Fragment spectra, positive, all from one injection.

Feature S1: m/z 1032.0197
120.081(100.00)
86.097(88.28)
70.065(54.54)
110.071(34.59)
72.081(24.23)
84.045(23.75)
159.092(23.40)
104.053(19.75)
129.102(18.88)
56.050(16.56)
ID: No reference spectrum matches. Formula: undetermined. By mass alone: 159.092 C10H11N2+, 129.102 C6H13N2O+, 120.081 C8H10N+, 110.071 C5H8N3+, 86.097 C5H12N+, 84.045 C4H6NO+, 72.081 C4H10N+, 70.065 C4H8N+, 56.050 C3H6N+. RT = 4.4 min

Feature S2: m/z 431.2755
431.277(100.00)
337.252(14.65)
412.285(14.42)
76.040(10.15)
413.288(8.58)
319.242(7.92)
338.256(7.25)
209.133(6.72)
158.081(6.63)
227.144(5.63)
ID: [M+Na]+ of C24H40O5; best candidate, uncertain: cholic acid, CC(CCC(=O)O)C1CCC2C3C(O)CC4CC(O)CCC4(C)C3CC(O)C12C. Confidence 0.69. RT = 4.5 min.
Structure candidates for C24H40O5 [M+Na]+, most likely first: cholic acid, CC(CCC(=O)O)C1CCC2C3C(O)CC4CC(O)CCC4(C)C3CC(O)C12C (69%); other (31%)
Peaks: 209.133 C16H17+; 227.144 C16H19O+; 337.252 C24H33O+ loss of H7NaO4; 431.277 precursor

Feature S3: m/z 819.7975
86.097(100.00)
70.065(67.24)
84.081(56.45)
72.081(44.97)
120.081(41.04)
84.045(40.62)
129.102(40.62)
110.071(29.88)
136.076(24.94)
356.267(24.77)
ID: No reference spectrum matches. Formula: undetermined. By mass alone: 136.076 C8H10NO+, 129.102 C6H13N2O+, 120.081 C8H10N+, 110.071 C5H8N3+, 86.097 C5H12N+, 84.081 C5H10N+, 84.045 C4H6NO+, 72.081 C4H10N+, 70.065 C4H8N+. RT = 4.5 min

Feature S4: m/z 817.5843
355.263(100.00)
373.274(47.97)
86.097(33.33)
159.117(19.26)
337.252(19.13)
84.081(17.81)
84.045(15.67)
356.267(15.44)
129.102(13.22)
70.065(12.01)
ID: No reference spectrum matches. Formula: undetermined. By mass alone: 159.117 C12H15+, 129.102 C6H13N2O+, 86.097 C5H12N+, 84.081 C5H10N+, 84.045 C4H6NO+, 70.065 C4H8N+. RT = 4.6 min

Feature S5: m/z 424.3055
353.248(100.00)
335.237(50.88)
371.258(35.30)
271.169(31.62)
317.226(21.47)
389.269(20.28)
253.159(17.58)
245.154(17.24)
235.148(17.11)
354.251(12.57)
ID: [M+NH4]+ of C24H38O5; best candidate, uncertain: 7-Ketodeoxycholic acid, CC(CCC(=O)O)C1CCC2C3C(=O)CC4CC(O)CCC4(C)C3CC(O)C12C. Likely class: Steroids and steroid derivatives. Confidence 0.67. RT = 4.6 min.
Structure candidates for C24H38O5 [M+NH4]+, most likely first: 7-Ketodeoxycholic acid, CC(CCC(=O)O)C1CCC2C3C(=O)CC4CC(O)CCC4(C)C3CC(O)C12C (67%); other (33%)
Peaks: 335.237 C24H31O+ loss of H11NO4; 353.248 C24H33O2+ loss of H9NO3; 371.258 C24H35O3+ loss of 2 H2O + NH3; 389.269 C24H37O4+ loss of H2O + NH3

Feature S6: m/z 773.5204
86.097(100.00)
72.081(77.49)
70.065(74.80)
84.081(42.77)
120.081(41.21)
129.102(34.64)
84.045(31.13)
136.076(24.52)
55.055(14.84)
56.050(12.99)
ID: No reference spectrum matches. Formula: undetermined. By mass alone: 136.076 C8H10NO+, 129.102 C6H13N2O+, 120.081 C8H10N+, 86.097 C5H12N+, 84.081 C5H10N+, 84.045 C4H6NO+, 72.081 C4H10N+, 70.065 C4H8N+, 56.050 C3H6N+, 55.055 C4H7+. RT = 4.6 min

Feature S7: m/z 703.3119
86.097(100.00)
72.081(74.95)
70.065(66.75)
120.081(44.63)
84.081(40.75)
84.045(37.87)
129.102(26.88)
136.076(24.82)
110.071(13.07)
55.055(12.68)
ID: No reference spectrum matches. Candidate ion formulas, none certain: C28H51N2O18+ 0.19. By mass alone: 136.076 C8H10NO+, 129.102 C6H13N2O+, 120.081 C8H10N+, 110.071 C5H8N3+, 86.097 C5H12N+, 84.081 C5H10N+, 84.045 C4H6NO+, 72.081 C4H10N+, 70.065 C4H8N+, 55.055 C4H7+. RT = 4.6 min

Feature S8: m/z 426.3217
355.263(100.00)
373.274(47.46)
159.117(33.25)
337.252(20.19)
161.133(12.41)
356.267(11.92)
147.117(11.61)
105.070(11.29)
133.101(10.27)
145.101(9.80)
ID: [M+NH4]+ of C24H40O5, probably Muricholic acid, CC(CCC(=O)O)C1CCC2C3C(O)C(O)C4CC(O)CCC4(C)C3CCC12C. Likely class: Steroids and steroid derivatives. Confidence 0.73. RT = 4.7 min.
Structure candidates for C24H40O5 [M+NH4]+, most likely first: Muricholic acid, CC(CCC(=O)O)C1CCC2C3C(O)C(O)C4CC(O)CCC4(C)C3CCC12C (73%); CC(CCC(=O)O)C1CCC2C3C(O)CC4CC(O)CCC4(C)C3C(O)CC12C (5%); other (22%)
Peaks: 105.070 C8H9+; 133.101 C10H13+; 145.101 C11H13+; 147.117 C11H15+; 159.117 C12H15+; 161.133 C12H17+; 337.252 C24H33O+ loss of H11NO4; 355.263 C24H35O2+ loss of H9NO3; 373.274 C24H37O3+ loss of 2 H2O + NH3

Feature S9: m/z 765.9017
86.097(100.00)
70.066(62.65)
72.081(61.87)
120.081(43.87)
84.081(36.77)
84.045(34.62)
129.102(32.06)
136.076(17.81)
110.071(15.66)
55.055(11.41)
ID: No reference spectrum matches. Formula: undetermined. By mass alone: 136.076 C8H10NO+, 129.102 C6H13N2O+, 120.081 C8H10N+, 110.071 C5H8N3+, 86.097 C5H12N+, 84.081 C5H10N+, 84.045 C4H6NO+, 72.081 C4H10N+, 70.066 C4H8N+, 55.055 C4H7+. RT = 4.7 min

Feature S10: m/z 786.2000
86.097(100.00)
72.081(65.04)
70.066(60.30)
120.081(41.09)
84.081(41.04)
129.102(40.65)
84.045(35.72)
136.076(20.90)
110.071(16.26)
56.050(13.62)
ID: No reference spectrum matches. Formula: undetermined. By mass alone: 136.076 C8H10NO+, 129.102 C6H13N2O+, 120.081 C8H10N+, 110.071 C5H8N3+, 86.097 C5H12N+, 84.081 C5H10N+, 84.045 C4H6NO+, 72.081 C4H10N+, 70.066 C4H8N+, 56.050 C3H6N+. RT = 4.7 min

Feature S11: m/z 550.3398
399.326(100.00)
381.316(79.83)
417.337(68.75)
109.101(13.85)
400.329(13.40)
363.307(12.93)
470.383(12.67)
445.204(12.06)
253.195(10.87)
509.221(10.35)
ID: Likely formula C27H48O8S ([M+NH4]+, ion C27H52NO8S+). RT = 4.7 min

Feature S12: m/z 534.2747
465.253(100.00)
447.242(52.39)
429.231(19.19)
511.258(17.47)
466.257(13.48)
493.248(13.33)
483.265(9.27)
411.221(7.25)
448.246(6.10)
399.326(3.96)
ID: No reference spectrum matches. Formula: undetermined. RT = 4.7 min

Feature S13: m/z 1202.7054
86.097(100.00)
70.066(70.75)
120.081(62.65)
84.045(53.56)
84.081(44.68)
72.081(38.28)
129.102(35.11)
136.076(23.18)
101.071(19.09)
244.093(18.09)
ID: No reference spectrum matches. Formula: undetermined. By mass alone: 136.076 C8H10NO+, 129.102 C6H13N2O+, 120.081 C8H10N+, 101.071 C4H9N2O+, 86.097 C5H12N+, 84.081 C5H10N+, 84.045 C4H6NO+, 72.081 C4H10N+, 70.066 C4H8N+. RT = 4.7 min

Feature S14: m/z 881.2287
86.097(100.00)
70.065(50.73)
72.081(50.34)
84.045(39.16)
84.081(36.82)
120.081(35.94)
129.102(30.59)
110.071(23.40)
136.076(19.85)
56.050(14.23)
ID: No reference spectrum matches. Formula: undetermined. By mass alone: 136.076 C8H10NO+, 129.102 C6H13N2O+, 120.081 C8H10N+, 110.071 C5H8N3+, 86.097 C5H12N+, 84.081 C5H10N+, 84.045 C4H6NO+, 72.081 C4H10N+, 70.065 C4H8N+, 56.050 C3H6N+. RT = 4.8 min

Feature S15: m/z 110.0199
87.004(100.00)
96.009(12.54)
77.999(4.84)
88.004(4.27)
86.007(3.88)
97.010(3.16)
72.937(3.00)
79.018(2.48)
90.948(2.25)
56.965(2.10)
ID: Probably not a sample metabolite as such: magnesium adduct ion, MgC2H4N3O+. This scan alone may not settle the call. Confidence 0.90. RT = 4.9 min

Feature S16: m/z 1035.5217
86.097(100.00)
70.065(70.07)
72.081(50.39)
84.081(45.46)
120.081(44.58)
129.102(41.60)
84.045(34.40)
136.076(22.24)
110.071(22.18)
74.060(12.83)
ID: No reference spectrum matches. Formula: undetermined. By mass alone: 136.076 C8H10NO+, 129.102 C6H13N2O+, 120.081 C8H10N+, 110.071 C5H8N3+, 86.097 C5H12N+, 84.081 C5H10N+, 84.045 C4H6NO+, 74.060 C3H8NO+, 72.081 C4H10N+, 70.065 C4H8N+. RT = 4.9 min

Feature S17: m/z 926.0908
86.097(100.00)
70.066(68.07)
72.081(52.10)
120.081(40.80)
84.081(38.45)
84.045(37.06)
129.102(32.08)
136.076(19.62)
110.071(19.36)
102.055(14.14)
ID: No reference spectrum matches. Formula: undetermined. By mass alone: 136.076 C8H10NO+, 129.102 C6H13N2O+, 120.081 C8H10N+, 110.071 C5H8N3+, 102.055 C4H8NO2+, 86.097 C5H12N+, 84.081 C5H10N+, 84.045 C4H6NO+, 72.081 C4H10N+, 70.066 C4H8N+. RT = 4.9 min

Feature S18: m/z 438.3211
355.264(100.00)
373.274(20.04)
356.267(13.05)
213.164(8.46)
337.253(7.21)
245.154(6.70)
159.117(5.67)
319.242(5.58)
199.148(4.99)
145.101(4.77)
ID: Best ion formula, uncertain: C25H44NO5+. Confidence 0.59. RT = 4.9 min.
Peaks: 145.101 C11H13+; 159.117 C12H15+; 199.148 C15H19+; 213.164 C16H21+; 319.242 C24H31+ loss of CH13NO5; 337.253 C24H33O+ loss of CH11NO4; 355.264 C24H35O2+ loss of CH9NO3; 373.274 C24H37O3+ loss of CH7NO2

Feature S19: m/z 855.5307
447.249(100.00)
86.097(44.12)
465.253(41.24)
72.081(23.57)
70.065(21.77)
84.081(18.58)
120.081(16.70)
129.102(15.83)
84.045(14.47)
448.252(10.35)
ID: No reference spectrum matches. Formula: undetermined. By mass alone: 129.102 C6H13N2O+, 120.081 C8H10N+, 86.097 C5H12N+, 84.081 C5H10N+, 84.045 C4H6NO+, 72.081 C4H10N+, 70.065 C4H8N+. RT = 5.0 min

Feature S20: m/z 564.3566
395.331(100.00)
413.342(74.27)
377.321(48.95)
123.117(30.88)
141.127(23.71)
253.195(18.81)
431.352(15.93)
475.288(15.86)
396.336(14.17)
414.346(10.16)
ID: Likely formula C28H50O8S ([M+NH4]+, ion C28H54NO8S+). RT = 5.0 min

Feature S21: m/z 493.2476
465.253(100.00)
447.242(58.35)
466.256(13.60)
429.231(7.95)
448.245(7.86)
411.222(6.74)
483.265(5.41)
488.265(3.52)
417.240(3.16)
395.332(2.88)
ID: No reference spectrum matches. Candidate ion formulas, none certain: C24H37N4O5S+ 0.35. Losses from the precursor: CO to 465.253, CH2O2 to 447.242. RT = 5.0 min

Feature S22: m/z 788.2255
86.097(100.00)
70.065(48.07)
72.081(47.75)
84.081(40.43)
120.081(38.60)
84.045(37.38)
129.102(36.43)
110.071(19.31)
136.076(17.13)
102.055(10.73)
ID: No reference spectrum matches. Formula: undetermined. By mass alone: 136.076 C8H10NO+, 129.102 C6H13N2O+, 120.081 C8H10N+, 110.071 C5H8N3+, 102.055 C4H8NO2+, 86.097 C5H12N+, 84.081 C5H10N+, 84.045 C4H6NO+, 72.081 C4H10N+, 70.065 C4H8N+. RT = 5.0 min

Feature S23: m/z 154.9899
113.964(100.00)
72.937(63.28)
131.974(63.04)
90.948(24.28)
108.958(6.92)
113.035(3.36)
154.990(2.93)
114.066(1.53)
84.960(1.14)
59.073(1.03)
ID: Reads as inorganic or metal-containing ion. Confidence 0.80. RT = 5.1 min

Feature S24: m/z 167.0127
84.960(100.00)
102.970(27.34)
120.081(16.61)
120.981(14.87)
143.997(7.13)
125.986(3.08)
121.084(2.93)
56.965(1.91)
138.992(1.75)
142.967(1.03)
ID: Probably not a sample metabolite as such: calcium adduct ion, CaC5H7N2O2+. Confidence 0.86. RT = 5.1 min

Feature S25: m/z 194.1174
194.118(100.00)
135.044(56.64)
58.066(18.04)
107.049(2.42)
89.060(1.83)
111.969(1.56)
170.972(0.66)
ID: [M]+ of C11H16NO2; best candidate, uncertain: (4-carboxyphenyl)methyl-trimethylazanium, C[N+](C)(C)Cc1ccc(C(=O)O)cc1. Confidence 0.58. RT = 5.1 min.
Structure candidates for C11H16NO2 [M]+, most likely first: (4-carboxyphenyl)methyl-trimethylazanium, C[N+](C)(C)Cc1ccc(C(=O)O)cc1 (58%); (3-carboxyphenyl)methyl-trimethylazanium, C[N+](C)(C)Cc1cccc(C(=O)O)c1 (6%); other (36%)
Peaks: 58.066 C3H8N+ loss of C8H8O2; 107.049 C7H7O+ loss of C4H9NO; 135.044 C8H7O2+ loss of C3H9N; 194.118 precursor

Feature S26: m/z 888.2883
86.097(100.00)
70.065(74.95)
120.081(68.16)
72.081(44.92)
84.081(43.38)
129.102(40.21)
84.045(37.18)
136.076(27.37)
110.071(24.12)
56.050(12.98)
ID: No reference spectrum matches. Formula: undetermined. By mass alone: 136.076 C8H10NO+, 129.102 C6H13N2O+, 120.081 C8H10N+, 110.071 C5H8N3+, 86.097 C5H12N+, 84.081 C5H10N+, 84.045 C4H6NO+, 72.081 C4H10N+, 70.065 C4H8N+, 56.050 C3H6N+. RT = 5.1 min

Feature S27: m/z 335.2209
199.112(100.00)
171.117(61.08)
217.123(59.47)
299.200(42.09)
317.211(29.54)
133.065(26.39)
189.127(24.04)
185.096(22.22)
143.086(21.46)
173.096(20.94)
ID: The ion is C20H31O4+. Confidence 1.00. RT = 5.1 min.
Peaks: 133.065 C9H9O+; 143.086 C11H11+ loss of C9H20O4; 171.117 C13H15+ loss of C7H16O4; 173.096 C12H13O+ loss of C8H18O3; 189.127 C13H17O+ loss of C7H14O3; 217.123 C14H17O2+ loss of C6H14O2; 299.200 C20H27O2+ loss of 2 H2O; 317.211 C20H29O3+ loss of H2O

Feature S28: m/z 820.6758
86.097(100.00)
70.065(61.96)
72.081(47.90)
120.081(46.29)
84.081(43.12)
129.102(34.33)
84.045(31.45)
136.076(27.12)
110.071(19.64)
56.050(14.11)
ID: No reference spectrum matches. Formula: undetermined. By mass alone: 136.076 C8H10NO+, 129.102 C6H13N2O+, 120.081 C8H10N+, 110.071 C5H8N3+, 86.097 C5H12N+, 84.081 C5H10N+, 84.045 C4H6NO+, 72.081 C4H10N+, 70.065 C4H8N+, 56.050 C3H6N+. RT = 5.2 min

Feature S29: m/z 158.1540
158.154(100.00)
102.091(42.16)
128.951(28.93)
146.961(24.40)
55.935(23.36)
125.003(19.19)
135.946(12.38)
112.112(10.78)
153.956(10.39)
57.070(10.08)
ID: Likely formula C9H19NO ([M+H]+, ion C9H20NO+). RT = 5.2 min

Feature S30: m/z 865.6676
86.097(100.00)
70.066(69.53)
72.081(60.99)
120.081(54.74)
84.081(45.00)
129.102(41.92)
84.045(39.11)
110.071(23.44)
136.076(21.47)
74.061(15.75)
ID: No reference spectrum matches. Formula: undetermined. By mass alone: 136.076 C8H10NO+, 129.102 C6H13N2O+, 120.081 C8H10N+, 110.071 C5H8N3+, 86.097 C5H12N+, 84.081 C5H10N+, 84.045 C4H6NO+, 74.061 C3H8NO+, 72.081 C4H10N+, 70.066 C4H8N+. RT = 5.2 min

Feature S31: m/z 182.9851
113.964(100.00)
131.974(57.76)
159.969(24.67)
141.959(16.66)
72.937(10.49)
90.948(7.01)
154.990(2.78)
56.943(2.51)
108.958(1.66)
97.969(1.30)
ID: Reads as inorganic or metal-containing ion. Confidence 0.80. RT = 5.2 min

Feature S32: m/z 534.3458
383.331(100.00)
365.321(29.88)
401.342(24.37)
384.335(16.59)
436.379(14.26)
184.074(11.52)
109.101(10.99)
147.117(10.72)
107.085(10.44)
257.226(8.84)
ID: The ion is C27H52NO7S+. This scan alone may not settle the call. RT = 5.2 min

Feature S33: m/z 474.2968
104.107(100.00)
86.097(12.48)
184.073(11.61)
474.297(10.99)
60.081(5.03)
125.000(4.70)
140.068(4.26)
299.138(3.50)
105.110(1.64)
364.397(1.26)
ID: Best ion formula, uncertain: C24H45NO6P+. Likely class: Glycerophospholipids. Confidence 0.74. RT = 5.2 min.
Peaks: 60.081 C3H10N+; 86.097 C5H12N+; 104.107 C5H14NO+; 125.000 C2H6O4P+; 184.073 C5H15NO4P+; 474.297 precursor

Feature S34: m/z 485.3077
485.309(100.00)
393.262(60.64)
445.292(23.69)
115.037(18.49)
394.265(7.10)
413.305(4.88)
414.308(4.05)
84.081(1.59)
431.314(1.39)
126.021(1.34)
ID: Best ion formula, uncertain: C24H46NaO8+. This scan alone may not settle the call. Confidence 0.89. RT = 5.2 min.
Peaks: 115.037 C3H8NaO3+; 393.262 C21H38NaO5+ loss of C3H8O3; 485.309 precursor
